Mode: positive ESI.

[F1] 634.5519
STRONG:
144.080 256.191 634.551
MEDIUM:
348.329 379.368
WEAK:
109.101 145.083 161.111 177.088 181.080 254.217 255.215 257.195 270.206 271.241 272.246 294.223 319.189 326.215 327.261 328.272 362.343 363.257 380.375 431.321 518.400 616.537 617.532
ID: Low-mass fragments fit 109.101 C8H13+. Retention time: 7.3 min.

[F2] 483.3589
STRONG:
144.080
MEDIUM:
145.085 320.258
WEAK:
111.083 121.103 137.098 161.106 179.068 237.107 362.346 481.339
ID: Ion C30H47N2O3+, likely [M+H]+ of C30H46N2O3; structure open. Retention time: 7.4 min.
Fragment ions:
- 320.258 C20H34NO2+
Structure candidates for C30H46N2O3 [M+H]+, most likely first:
- CCCC=CCCCCC(=O)OC(CCCC)CCCCC(=O)NCCc1c[nH]c2ccccc12 (in silico) 0.11
- CCCCC=CCCCC(=O)OC(CCCC)CCCCC(=O)NCCc1c[nH]c2ccccc12 (in silico) 0.07
- something else 0.82

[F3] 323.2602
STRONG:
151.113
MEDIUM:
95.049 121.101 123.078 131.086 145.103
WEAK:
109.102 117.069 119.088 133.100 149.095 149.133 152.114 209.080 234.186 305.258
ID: Low-mass fragments fit 121.101 C9H13+, 95.049 C6H7O+. Retention time: 7.4 min.

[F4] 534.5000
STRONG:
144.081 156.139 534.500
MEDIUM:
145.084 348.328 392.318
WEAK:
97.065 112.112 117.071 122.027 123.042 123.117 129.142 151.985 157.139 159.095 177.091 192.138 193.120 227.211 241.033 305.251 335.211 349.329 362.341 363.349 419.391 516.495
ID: Low-mass fragments fit 156.139 C9H18NO+. Tentative formulas, best first: C33H64N3O2+ (score 0.12, explains 40%). Retention time: 7.5 min.

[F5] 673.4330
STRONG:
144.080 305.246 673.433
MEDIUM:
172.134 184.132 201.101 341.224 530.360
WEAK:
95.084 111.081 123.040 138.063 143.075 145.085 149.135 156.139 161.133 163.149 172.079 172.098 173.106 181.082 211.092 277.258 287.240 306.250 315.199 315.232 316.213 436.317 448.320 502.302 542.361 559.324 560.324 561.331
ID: Low-mass fragments fit 172.134 C9H18NO2+, 161.133 C12H17+. Retention time: 7.5 min.

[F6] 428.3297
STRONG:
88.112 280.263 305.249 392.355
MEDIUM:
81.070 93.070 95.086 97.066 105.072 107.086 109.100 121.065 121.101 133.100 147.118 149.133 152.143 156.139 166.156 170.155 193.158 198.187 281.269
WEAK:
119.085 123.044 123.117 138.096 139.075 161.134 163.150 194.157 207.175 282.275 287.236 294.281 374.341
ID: Low-mass fragments fit 152.143 C10H18N+, 123.117 C9H15+, 123.044 C7H7O2+, 121.065 C8H9O+, 119.085 C9H11+, 95.086 C7H11+, 93.070 C7H9+, 81.070 C6H9+. Retention time: 7.5 min.

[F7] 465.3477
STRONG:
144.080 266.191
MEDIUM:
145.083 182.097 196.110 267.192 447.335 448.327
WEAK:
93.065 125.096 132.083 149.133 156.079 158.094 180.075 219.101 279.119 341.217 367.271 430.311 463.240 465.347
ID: Best ion formula, uncertain: C30H45N2O2+. Retention time: 7.6 min.
Fragment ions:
- 93.065 C2H9N2O2+
- 149.133 C11H17+
- 182.097 C13H12N+
- 266.191 C19H24N+
- 430.311 C30H40NO+ (H2O + NH3 lost)
- 465.347 C30H45N2O2+ (precursor)

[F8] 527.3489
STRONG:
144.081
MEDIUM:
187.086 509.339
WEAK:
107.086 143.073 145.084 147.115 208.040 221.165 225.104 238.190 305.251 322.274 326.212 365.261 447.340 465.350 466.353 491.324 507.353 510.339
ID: Ion C31H47N2O5+, likely [M+H]+ of C31H46N2O5; structure open. Retention time: 7.6 min.
Fragment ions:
- 187.086 C11H11N2O+
- 221.165 C13H21N2O+
- 509.339 C31H45N2O4+ (H2O lost)

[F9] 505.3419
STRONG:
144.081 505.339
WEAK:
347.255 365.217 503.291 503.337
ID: Best ion formula, uncertain: C30H46N2NaO3+. This scan alone may not settle the call. Retention time: 7.6 min.
Fragment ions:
- 347.255 C20H36NaO3+

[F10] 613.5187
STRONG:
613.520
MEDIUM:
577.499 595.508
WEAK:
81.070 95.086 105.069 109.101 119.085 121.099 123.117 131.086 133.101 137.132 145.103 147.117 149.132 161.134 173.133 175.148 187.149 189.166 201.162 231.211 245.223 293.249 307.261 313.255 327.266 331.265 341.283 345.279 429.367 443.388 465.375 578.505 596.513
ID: Best ion formula, uncertain: C40H69O4+. Retention time: 7.7 min.
Fragment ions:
- 81.070 C6H9+
- 95.086 C7H11+
- 109.101 C8H13+
- 119.085 C9H11+
- 123.117 C9H15+
- 131.086 C10H11+
- 133.101 C10H13+
- 137.132 C10H17+
- 147.117 C11H15+
- 149.132 C11H17+
- 173.133 C13H17+
- 175.148 C13H19+
- 187.149 C14H19+
- 231.211 C17H27+
- 345.279 C23H37O2+
- 443.388 C30H51O2+
- 577.499 C40H65O2+ (2 H2O lost)
- 595.508 C40H67O3+ (H2O lost)
- 613.520 C40H69O4+ (precursor)

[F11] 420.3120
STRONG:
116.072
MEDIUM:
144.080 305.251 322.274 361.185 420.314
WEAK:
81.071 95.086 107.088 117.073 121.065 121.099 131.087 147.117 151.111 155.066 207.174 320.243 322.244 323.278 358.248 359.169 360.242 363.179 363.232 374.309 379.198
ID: Best ion formula, uncertain: C25H42NO4+. Retention time: 7.7 min.
Fragment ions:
- 95.086 C7H11+
- 116.072 C5H10NO2+
- 121.065 C8H9O+
- 147.117 C11H15+
- 151.111 C10H15O+
- 207.174 C14H23O+
- 322.274 C20H36NO2+ (C5H6O2 lost)
- 420.314 C25H42NO4+ (precursor)

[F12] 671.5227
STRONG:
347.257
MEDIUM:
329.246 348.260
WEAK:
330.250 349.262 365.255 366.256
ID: Unknown. Retention time: 7.8 min.

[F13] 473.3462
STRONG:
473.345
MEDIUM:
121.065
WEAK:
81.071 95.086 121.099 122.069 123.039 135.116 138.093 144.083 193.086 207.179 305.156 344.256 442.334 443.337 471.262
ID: Low-mass fragments fit 121.065 C8H9O+, 95.086 C7H11+. Retention time: 7.8 min.

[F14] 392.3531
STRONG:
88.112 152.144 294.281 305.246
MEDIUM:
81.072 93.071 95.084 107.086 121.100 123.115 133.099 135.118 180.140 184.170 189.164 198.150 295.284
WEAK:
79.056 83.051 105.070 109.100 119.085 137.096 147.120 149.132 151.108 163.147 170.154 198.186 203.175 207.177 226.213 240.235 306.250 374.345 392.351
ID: Best ion formula, uncertain: C25H46NO2+. Retention time: 7.8 min.
Fragment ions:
- 88.112 C5H14N+
- 105.070 C8H9+
- 107.086 C8H11+
- 109.100 C8H13+
- 119.085 C9H11+
- 135.118 C10H15+
- 137.096 C9H13O+
- 149.132 C11H17+
- 152.144 C10H18N+
- 170.154 C10H20NO+
- 184.170 C11H22NO+
- 189.164 C14H21+
- 198.186 C12H24NO+
- 392.351 C25H46NO2+ (precursor)

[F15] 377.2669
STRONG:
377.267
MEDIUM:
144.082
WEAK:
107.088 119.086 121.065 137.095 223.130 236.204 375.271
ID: Best ion formula, uncertain: C21H38NaO4+. Another ion of the same compound would help confirm this. Retention time: 7.9 min.

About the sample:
MS platform: maXis
Study design: Crude synthetic mixtures of N-acyl amides, made with fatty acids of different chain lengths and unsaturation, were analysed by LC-MS/MS. The spectra serve as reference standards for reverse metabolomics searches of public datasets. There is no biological comparison.
Run type: standard
Material: synthetic N-acyl amide mixture from C20:2 fatty acid
Method: LC-MS/MS positive mode, maXis Q-ToF
Project: Synthetic mixtures of acyl amides
